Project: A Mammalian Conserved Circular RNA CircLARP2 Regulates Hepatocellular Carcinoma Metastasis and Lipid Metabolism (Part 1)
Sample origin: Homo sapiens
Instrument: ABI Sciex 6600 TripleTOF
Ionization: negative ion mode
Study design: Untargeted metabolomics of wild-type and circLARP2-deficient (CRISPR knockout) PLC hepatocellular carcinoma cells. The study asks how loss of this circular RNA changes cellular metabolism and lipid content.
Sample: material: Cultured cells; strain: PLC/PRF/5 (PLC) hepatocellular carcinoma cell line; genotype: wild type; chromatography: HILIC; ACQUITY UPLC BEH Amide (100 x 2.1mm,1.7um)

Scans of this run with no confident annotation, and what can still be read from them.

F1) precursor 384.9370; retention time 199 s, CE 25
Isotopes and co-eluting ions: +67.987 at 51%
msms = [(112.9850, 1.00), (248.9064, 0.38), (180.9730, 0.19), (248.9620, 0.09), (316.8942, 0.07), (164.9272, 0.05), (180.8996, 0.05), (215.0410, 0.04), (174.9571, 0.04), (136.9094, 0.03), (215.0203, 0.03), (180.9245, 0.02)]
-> Reads as inorganic or metal-containing ion.

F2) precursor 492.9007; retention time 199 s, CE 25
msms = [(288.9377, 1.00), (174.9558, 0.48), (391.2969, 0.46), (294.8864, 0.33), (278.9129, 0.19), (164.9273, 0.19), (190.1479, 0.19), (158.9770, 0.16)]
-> Reads as inorganic or metal-containing ion. This scan alone may not settle the call. The spectrum may be mixed.

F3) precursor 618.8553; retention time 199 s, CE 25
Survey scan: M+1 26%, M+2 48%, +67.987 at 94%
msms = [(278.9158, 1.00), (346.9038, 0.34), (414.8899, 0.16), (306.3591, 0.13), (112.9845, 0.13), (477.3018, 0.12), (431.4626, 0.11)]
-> Reads as inorganic or metal-containing ion.

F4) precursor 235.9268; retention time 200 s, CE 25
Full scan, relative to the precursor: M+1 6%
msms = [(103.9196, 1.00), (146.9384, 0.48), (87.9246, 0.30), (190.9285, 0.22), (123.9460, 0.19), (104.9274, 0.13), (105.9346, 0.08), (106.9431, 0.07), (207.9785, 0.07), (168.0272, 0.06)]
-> Reads as inorganic or metal-containing ion.

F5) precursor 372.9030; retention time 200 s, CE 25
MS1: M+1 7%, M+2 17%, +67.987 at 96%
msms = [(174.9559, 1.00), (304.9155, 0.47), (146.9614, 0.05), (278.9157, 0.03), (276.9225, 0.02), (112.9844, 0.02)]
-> Reads as inorganic or metal-containing ion.

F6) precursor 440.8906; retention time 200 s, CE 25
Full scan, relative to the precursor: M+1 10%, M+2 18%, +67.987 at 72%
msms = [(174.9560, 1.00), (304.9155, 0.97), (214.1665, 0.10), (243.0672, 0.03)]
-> Reads as inorganic or metal-containing ion.

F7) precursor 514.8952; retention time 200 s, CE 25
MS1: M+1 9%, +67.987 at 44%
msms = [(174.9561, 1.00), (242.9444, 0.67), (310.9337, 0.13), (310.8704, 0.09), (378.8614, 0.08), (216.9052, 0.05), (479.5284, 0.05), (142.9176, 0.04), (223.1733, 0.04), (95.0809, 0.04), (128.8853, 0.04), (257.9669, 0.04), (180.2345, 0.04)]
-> Reads as inorganic or metal-containing ion.

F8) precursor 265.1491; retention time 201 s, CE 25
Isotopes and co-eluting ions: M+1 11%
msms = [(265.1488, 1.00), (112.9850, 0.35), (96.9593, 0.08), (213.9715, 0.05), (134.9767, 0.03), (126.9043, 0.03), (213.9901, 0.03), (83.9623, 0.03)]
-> Ion formula C12H25O4S-; adduct and structure open.
